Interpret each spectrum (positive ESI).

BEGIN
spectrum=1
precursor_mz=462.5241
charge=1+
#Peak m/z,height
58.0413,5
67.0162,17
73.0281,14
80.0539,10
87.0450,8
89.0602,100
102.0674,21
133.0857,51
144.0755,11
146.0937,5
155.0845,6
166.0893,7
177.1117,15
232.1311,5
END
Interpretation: No confident match or formula. It comes off at 12.7 min.

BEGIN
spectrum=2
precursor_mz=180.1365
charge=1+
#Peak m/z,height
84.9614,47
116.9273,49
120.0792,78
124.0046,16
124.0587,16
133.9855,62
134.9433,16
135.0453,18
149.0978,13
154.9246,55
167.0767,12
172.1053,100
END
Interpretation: Composition C9H19NNaO+; not identified further. Another ion of the same compound would help confirm this. Much of the strong signal is not assigned to this ion. It comes off at 13.0 min.

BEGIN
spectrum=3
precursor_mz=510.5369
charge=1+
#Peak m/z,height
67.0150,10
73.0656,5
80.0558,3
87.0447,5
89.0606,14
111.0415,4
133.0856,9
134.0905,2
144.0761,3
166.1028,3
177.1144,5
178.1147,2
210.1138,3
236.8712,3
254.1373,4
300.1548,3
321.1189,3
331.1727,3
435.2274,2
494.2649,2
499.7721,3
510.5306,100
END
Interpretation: Not annotated. It comes off at 12.8 min.

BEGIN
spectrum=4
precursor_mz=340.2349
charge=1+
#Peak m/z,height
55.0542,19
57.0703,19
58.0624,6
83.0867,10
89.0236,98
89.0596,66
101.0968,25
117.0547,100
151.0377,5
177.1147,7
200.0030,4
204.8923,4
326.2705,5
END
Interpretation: [M+NH4]+ of C15H30O7, probably 2-[2-[2-(2-butoxyethoxy)ethoxy]ethoxy]ethyl ethyl carbonate, CCCCOCCOCCOCCOCCOC(=O)OCC. Class: Organic carbonic acids and derivatives. It comes off at 13.2 min.
Peaks: 55.0542 = C4H7+; 57.0703 = C4H9+ from *CCCC; 83.0867 = C6H11+; 89.0236 = C3H5O3+; 89.0596 = C4H9O2+; 101.0968 = C6H13O+ from *CCOCCCC; 117.0547 = C5H9O3+ from *CCOC(=O)OCC
Structure candidates for C15H30O7 [M+NH4]+, most likely first: 2-[2-[2-(2-butoxyethoxy)ethoxy]ethoxy]ethyl ethyl carbonate, CCCCOCCOCCOCCOCCOC(=O)OCC (0.73); none of these (0.27)

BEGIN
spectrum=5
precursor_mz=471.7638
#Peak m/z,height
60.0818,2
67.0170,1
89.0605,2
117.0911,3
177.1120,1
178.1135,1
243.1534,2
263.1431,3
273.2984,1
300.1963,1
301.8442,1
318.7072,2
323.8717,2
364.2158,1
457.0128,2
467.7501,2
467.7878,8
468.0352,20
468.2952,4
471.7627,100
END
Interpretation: No confident match or formula. It comes off at 12.7 min.

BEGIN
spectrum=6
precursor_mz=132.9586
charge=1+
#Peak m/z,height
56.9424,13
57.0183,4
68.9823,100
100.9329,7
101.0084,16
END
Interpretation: Likely inorganic or metal-containing ion. It comes off at 13.0 min.

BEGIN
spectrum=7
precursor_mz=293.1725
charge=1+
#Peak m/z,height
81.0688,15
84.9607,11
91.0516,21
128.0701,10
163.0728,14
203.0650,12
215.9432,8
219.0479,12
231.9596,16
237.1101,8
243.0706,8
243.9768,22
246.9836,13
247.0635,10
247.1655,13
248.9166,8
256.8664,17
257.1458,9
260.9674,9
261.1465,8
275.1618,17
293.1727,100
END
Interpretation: Mass differences fit H2O to 275.1618, CH4O to 261.1465, CH2O2 to 247.1655, C4H8 to 237.1101. It comes off at 13.3 min.

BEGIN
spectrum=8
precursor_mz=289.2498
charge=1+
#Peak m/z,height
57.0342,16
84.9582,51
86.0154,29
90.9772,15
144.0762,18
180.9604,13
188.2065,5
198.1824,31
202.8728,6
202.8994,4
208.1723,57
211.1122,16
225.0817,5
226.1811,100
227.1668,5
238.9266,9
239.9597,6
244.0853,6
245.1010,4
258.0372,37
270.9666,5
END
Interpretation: No confident match or formula. It comes off at 13.2 min.

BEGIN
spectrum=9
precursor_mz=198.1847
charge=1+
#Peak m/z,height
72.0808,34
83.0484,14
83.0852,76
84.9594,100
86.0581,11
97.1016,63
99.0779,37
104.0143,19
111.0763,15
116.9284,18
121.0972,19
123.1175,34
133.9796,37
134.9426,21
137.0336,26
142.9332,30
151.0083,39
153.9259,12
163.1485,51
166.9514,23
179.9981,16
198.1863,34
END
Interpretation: Composition C12H24NO+; not identified further. This scan alone may not settle the call. Much of the strong signal is not assigned to this ion. It comes off at 13.2 min.

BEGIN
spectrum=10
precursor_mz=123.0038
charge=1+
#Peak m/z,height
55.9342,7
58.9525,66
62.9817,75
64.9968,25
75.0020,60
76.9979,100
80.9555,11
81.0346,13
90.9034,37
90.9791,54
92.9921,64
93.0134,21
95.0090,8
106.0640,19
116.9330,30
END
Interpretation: Mass differences fit CH2O to 92.9921, C3H6 to 80.9555, CH2O2 to 76.9979, C2H4O2 to 62.9817. It comes off at 13.1 min.

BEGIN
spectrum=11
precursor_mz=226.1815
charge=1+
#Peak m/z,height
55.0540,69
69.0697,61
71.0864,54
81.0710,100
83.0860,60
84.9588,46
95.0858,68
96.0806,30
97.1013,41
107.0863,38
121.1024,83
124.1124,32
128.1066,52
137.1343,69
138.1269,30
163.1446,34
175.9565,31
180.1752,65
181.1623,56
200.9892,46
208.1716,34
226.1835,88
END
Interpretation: Mass differences fit H2O to 208.1716, CH2O2 to 180.1752. It comes off at 13.2 min.

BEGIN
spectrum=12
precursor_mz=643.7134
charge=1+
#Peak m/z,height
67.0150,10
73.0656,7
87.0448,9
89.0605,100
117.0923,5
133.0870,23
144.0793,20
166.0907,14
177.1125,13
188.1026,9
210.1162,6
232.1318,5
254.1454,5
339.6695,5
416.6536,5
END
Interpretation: Unknown. It comes off at 12.8 min.

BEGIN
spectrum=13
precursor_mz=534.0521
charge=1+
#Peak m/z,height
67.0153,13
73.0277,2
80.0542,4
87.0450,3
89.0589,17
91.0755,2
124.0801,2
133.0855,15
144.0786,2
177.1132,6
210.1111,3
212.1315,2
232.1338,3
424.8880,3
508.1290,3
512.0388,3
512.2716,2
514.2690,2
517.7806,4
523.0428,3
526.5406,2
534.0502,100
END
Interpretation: No annotation. It comes off at 13.0 min.

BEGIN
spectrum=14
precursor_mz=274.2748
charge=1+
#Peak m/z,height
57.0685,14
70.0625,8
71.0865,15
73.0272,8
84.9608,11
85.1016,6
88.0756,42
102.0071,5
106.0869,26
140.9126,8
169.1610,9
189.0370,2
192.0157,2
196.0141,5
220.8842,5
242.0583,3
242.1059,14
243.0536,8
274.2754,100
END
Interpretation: Composition C16H36NO2+; not identified further. It comes off at 13.1 min.

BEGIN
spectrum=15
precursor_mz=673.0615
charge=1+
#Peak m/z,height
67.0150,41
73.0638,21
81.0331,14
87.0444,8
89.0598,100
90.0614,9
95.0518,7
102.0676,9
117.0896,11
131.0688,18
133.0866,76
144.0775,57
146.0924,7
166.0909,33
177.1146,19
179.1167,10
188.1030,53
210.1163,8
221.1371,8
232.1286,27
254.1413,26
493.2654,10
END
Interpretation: Unassigned. It comes off at 12.9 min.

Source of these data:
Organism: Mus musculus
Instrument: 6545 Q-TOF LC/MS
Health: ARDS (acute respiratory distress syndrome)
Latitude and longitude as deposited: 40.00 N, 83.02 W
Material: bronchoalveolar lavage fluid
Extract: chloroform-methanol-water (1:3:1)
Treatment: IL-10 engineered extracellular vesicles
Study: Untargeted metabolomics of mice BALF (treatment of ARDS with EVs)
Repository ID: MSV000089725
